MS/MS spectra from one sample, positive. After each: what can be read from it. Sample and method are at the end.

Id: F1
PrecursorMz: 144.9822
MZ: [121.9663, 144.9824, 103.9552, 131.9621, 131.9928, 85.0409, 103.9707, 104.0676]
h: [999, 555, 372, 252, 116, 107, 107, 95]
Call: Reads as inorganic or metal-containing ion. Retention 8.7 min.

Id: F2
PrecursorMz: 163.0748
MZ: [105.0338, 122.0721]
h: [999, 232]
assignment: ["C7H5O+ (loss of C3H6O)", null]
Call: Likely formula C10H10O2 ([M+H]+, ion C10H11O2+). This scan alone may not settle the call. Retention 8.7 min.
Structure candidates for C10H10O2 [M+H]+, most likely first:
Benzoylacetone, CC(=O)CC(=O)c1ccccc1 (0.18)
Allyl benzoate, C=CCOC(=O)c1ccccc1 (0.09)
[6-(2-methoxyethenyl)cyclohexa-2,4-dien-1-ylidene]methanone, COC=CC1C=CC=CC1=C=O (0.07)
something else (0.66)

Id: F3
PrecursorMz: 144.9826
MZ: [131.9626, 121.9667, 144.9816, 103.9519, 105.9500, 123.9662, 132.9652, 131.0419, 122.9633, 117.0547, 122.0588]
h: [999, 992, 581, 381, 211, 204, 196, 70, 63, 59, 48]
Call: Reads as inorganic or metal-containing ion. Retention 8.8 min.

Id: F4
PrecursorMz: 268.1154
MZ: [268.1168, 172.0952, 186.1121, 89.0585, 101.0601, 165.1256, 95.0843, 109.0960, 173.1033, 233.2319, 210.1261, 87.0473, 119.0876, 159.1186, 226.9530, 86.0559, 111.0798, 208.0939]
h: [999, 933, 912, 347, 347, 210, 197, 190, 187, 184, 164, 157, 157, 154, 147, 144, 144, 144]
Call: Neutral losses: C2H4O2 to 208.0939. Small ions: 89.0585 C4H9O2+. Retention 8.8 min.

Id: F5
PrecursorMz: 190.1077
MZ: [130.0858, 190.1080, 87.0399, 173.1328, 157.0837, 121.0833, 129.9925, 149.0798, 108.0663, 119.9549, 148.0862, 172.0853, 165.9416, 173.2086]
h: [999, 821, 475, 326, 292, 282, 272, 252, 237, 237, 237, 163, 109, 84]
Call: Ion formula probably C8H16NO4+. Retention 8.8 min.

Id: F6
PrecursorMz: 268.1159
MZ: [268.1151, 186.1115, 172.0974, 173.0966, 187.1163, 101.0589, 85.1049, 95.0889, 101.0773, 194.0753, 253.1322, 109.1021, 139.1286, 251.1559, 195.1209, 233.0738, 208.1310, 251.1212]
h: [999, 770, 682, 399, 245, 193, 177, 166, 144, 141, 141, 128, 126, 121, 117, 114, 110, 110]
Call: Ion formula probably C11H19NNaO5+. This scan alone may not settle the call. Retention 8.8 min.

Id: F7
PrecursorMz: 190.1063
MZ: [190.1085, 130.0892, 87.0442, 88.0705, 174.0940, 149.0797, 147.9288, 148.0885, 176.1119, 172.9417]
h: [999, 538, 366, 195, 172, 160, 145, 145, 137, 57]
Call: Ion formula probably C8H16NO4+. This scan alone may not settle the call. Retention 8.8 min.

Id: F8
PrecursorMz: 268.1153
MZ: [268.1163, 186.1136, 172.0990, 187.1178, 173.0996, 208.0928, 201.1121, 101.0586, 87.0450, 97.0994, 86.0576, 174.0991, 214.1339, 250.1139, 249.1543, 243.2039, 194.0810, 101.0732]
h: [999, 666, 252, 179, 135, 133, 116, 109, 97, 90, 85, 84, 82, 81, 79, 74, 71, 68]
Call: Ion formula probably C11H19NNaO5+. This scan alone may not settle the call. Retention 8.9 min.

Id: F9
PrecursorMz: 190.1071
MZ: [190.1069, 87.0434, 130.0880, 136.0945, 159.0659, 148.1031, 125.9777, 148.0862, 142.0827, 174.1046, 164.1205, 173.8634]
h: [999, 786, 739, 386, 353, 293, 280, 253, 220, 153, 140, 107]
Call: Ion formula probably C8H16NO4+. This scan alone may not settle the call. Retention 8.9 min.

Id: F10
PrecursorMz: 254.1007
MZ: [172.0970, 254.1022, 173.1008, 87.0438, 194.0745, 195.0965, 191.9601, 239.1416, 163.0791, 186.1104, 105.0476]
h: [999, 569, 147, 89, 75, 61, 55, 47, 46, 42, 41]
assignment: ["C8H14NO3+ (loss of C2H3NaO2)", "C10H17NNaO5+ precursor", null, "C4H7O2+ (loss of C6H10NNaO3)", null, null, null, null, null, null, null]
Call: Tentatively 2-[acetyl(2-acetyloxyethyl)amino]ethyl acetate, CC(=O)OCCN(CCOC(C)=O)C(C)=O (C10H17NO5, [M+Na]+). Likely class: Carboxylic acids and derivatives. This scan alone may not settle the call. Retention 9.0 min.
Structure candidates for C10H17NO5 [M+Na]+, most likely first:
2-[acetyl(2-acetyloxyethyl)amino]ethyl acetate, CC(=O)OCCN(CCOC(C)=O)C(C)=O (0.54)
something else (0.46)

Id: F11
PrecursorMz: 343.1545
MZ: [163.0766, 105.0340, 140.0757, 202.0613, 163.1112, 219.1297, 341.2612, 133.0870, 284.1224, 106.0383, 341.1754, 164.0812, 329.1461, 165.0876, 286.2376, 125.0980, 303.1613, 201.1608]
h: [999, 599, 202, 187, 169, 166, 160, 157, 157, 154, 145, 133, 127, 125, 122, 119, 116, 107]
assignment: ["C10H11O2+ (loss of C10H12O3)", "C7H5O+", null, null, "C11H15O+ (loss of C9H8O4)", null, null, null, null, null, null, null, null, null, null, null, null, null]
Call: Tentatively Di(propylene glycol) dibenzoate, CC(COCC(C)OC(=O)c1ccccc1)OC(=O)c1ccccc1 or a related isomer (C20H22O5, [M+H]+). Retention 9.0 min.
Structure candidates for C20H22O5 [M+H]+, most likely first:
Di(propylene glycol) dibenzoate, CC(COCC(C)OC(=O)c1ccccc1)OC(=O)c1ccccc1 (0.43)
2-(2-benzoyloxypropoxy)propyl benzoate, CC(COC(=O)c1ccccc1)OCC(C)OC(=O)c1ccccc1 (0.19)
3-(3-benzoyloxypropoxy)propyl benzoate, O=C(OCCCOCCCOC(=O)c1ccccc1)c1ccccc1 (0.10)
something else (0.28)

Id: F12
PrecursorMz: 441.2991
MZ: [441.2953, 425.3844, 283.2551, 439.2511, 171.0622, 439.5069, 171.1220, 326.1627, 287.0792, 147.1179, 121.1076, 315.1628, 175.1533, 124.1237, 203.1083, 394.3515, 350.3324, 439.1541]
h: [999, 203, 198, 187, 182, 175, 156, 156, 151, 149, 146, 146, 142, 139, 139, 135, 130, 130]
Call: Ion formula probably C26H42NaO4+. This ion alone may not settle the call. Some main peaks are unassigned, so the spectrum may be mixed. Retention 9.0 min.

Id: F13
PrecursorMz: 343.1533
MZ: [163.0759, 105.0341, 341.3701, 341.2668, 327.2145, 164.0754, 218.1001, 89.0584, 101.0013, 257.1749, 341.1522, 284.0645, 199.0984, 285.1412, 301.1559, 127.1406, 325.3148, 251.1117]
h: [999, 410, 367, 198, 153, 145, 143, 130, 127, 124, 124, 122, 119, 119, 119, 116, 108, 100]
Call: Tentatively Di(propylene glycol) dibenzoate, CC(COCC(C)OC(=O)c1ccccc1)OC(=O)c1ccccc1 (C20H22O5, [M+H]+). Retention 9.0 min.

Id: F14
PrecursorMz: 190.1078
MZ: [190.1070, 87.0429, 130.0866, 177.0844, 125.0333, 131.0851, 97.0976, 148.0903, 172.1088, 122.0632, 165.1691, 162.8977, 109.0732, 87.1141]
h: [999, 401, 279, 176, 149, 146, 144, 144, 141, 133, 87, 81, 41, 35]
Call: Ion formula probably C8H16NO4+. Retention 9.1 min.

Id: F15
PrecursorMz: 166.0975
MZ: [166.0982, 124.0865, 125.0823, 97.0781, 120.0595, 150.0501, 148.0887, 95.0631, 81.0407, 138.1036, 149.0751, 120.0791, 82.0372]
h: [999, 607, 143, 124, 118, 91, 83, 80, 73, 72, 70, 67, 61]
assignment: ["C8H12N3O+ precursor", "C6H10N3+ (loss of C2H2O)", null, null, null, null, null, null, null, "C7H12N3+ (loss of CO)", null, null, null]
Call: Ion formula probably C8H12N3O+. Retention 9.2 min.
Structure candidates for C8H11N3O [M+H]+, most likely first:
1-[5-(dimethylamino)pyrazin-2-yl]ethanone, CC(=O)c1cnc(N(C)C)cn1 (0.11)
something else (0.89)

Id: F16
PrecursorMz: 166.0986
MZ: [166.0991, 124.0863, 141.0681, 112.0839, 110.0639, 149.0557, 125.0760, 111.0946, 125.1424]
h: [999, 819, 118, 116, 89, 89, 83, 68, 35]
assignment: ["C8H12N3O+ precursor", "C6H10N3+ (loss of C2H2O)", null, null, null, null, null, null, null]
Call: Likely formula C8H11N3O ([M+H]+, ion C8H12N3O+). This scan alone may not settle the call. Retention 9.3 min.

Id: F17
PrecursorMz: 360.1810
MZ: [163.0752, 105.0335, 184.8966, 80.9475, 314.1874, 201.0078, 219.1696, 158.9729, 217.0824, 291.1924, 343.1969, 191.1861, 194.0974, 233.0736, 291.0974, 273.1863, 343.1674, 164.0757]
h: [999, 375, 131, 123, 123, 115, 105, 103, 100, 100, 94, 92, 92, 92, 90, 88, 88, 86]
assignment: ["C10H11O2+ (loss of C10H15NO3)", "C7H5O+", null, null, null, null, null, null, null, null, null, null, "C14H12N+ (loss of C6H14O5)", null, null, "C18H25O2+ (loss of C2HNO3)", null, null]
Call: Ion formula probably C20H26NO5+. Retention 9.3 min.
Structure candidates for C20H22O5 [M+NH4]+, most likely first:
Di(propylene glycol) dibenzoate, CC(COCC(C)OC(=O)c1ccccc1)OC(=O)c1ccccc1 (0.21)
2-(2-benzoyloxypropoxy)propyl benzoate, CC(COC(=O)c1ccccc1)OCC(C)OC(=O)c1ccccc1 (0.03)
something else (0.76)

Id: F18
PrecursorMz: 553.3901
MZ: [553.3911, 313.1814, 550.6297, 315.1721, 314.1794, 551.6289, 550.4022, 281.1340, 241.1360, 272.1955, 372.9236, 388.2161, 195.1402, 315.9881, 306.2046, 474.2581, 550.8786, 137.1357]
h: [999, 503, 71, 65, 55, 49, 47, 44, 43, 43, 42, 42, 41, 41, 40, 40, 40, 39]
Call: Ion formula probably C30H58NaO5S+. This ion alone may not settle the call. Retention 9.4 min.

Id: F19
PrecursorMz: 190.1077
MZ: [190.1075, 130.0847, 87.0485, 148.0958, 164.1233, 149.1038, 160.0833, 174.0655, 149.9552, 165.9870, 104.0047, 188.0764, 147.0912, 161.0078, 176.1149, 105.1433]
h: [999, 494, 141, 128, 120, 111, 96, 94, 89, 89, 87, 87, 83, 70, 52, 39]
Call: Ion formula probably C8H16NO4+. Retention 9.4 min.

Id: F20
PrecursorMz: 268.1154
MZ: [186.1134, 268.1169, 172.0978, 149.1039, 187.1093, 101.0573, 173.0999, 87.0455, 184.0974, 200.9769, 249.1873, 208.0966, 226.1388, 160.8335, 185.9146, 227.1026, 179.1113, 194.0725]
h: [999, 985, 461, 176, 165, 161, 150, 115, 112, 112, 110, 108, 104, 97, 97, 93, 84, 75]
assignment: ["C9H16NO3+ (loss of C2H3NaO2)", "C11H19NNaO5+ precursor", "C8H14NO3+ (loss of C3H5NaO2)", null, null, null, null, "C4H7O2+ (loss of C7H12NNaO3)", "C9H14NO3+ (loss of C2H5NaO2)", null, null, "C11H14NO3+ (loss of H5NaO2)", null, null, null, null, null, null]
Call: Likely formula C11H19NO5 ([M+Na]+, ion C11H19NNaO5+). This scan alone may not settle the call. Retention 9.5 min.
Structure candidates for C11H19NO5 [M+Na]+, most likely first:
CCC(=O)OCCN(CCOC(C)=O)C(C)=O (in silico) (0.09)
2-[formyl(2-propanoyloxyethyl)amino]ethyl propanoate, CCC(=O)OCCN(C=O)CCOC(=O)CC (0.08)
something else (0.83)

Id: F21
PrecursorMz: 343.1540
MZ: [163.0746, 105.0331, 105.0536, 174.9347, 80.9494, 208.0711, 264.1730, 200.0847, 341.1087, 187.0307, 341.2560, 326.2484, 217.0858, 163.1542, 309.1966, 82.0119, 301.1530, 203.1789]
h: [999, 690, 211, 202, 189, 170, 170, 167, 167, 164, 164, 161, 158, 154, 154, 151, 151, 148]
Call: Tentatively Di(propylene glycol) dibenzoate, CC(COCC(C)OC(=O)c1ccccc1)OC(=O)c1ccccc1 or a related isomer (C20H22O5, [M+H]+). Retention 9.6 min.

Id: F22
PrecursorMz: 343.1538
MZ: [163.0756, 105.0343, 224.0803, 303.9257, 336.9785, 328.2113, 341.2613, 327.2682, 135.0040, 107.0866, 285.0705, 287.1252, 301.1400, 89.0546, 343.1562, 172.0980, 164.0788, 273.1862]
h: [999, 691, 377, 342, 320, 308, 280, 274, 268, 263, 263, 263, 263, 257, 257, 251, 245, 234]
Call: Ion formula probably C20H23O5+. Some main peaks are unassigned, so the spectrum may be mixed. Retention 9.6 min.

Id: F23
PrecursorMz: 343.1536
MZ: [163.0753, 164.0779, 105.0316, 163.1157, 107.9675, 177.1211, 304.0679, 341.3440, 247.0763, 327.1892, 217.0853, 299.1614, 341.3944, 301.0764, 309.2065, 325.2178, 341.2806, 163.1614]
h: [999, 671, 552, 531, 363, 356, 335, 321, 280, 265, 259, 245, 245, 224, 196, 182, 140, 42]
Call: Tentatively Di(propylene glycol) dibenzoate, CC(COCC(C)OC(=O)c1ccccc1)OC(=O)c1ccccc1 (C20H22O5, [M+H]+). Some main peaks are unassigned, so the spectrum may be mixed. Retention 9.6 min.

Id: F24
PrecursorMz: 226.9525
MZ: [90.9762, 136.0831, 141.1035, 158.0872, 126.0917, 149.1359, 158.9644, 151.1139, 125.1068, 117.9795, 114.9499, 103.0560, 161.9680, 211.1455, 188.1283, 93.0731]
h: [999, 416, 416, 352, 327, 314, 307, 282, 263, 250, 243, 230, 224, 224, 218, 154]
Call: Reads as inorganic or metal-containing ion. This scan alone may not settle the call. Retention 9.7 min.

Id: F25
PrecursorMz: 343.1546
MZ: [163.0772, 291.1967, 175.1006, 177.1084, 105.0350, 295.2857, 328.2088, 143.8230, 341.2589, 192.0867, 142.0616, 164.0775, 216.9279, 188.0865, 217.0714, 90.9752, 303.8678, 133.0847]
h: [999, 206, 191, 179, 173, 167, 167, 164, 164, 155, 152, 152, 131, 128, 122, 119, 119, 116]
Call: Ion formula probably C20H23O5+. Some main peaks are unassigned, so the spectrum may be mixed. Retention 9.7 min.

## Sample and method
Organism: Homo sapiens
Instrument: maXis (Bruker Daltonics maXis series)
Preparation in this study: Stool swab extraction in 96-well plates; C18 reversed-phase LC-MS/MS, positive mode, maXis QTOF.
Run details: material: human stool
Dataset: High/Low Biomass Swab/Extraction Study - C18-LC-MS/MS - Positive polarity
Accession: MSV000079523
